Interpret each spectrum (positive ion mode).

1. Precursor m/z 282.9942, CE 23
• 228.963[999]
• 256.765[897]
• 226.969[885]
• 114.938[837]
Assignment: Reads as inorganic or metal-containing ion. The spectrum may be mixed. Retention time: 1387 s.

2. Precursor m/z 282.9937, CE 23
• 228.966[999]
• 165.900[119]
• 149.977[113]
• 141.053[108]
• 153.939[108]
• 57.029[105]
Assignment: Reads as inorganic or metal-containing ion. The spectrum may be mixed. Retention time: 1466 s.

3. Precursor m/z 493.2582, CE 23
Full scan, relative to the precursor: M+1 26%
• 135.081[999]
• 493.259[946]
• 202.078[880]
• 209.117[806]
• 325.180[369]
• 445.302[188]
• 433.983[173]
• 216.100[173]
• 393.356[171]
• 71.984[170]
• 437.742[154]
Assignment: Candidate ion formulas, none certain: C30H37O6+ (65% of fragment height); C22H43N2O6P2+ (72% of fragment height). If C30H37O6+: assigned ions: 325.180 C21H25O3+, 209.117 C12H17O3+, 135.081 C9H11O+. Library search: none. Retention time: 1589 s.

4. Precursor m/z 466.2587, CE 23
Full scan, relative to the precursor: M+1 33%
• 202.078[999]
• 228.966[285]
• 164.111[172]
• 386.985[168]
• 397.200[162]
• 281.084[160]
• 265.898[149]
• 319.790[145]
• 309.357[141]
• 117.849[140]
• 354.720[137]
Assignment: Candidate ion formulas, none certain: C28H36NO5+ (28% of fragment height). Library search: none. Retention time: 1651 s.

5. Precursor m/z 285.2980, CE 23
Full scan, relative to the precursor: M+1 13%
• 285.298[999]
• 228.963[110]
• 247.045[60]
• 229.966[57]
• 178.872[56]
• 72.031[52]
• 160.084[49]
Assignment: Ion formula probably C18H38NO+. The selected precursor is its M+1 isotope peak. Retention time: 1695 s.

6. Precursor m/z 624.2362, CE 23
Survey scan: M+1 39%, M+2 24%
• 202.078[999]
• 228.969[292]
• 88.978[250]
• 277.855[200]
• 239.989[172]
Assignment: Candidate ion formulas, none certain: C33H39NO9P+ (85% of fragment height). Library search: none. Retention time: 1730 s.

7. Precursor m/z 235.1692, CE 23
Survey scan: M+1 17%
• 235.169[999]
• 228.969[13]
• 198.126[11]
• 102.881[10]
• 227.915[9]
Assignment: Ion formula probably C15H23O2+. Retention time: 1800 s.

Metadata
Source: Homo sapiens
MS platform: Thermo Orbitrap Exploris 240
Time: 24 hours post infection
Treatment: HCMV infection (TB40/E-GFP)
Strain: HFF-hTERT fibroblasts
Material: cultured fibroblast cells
Sample: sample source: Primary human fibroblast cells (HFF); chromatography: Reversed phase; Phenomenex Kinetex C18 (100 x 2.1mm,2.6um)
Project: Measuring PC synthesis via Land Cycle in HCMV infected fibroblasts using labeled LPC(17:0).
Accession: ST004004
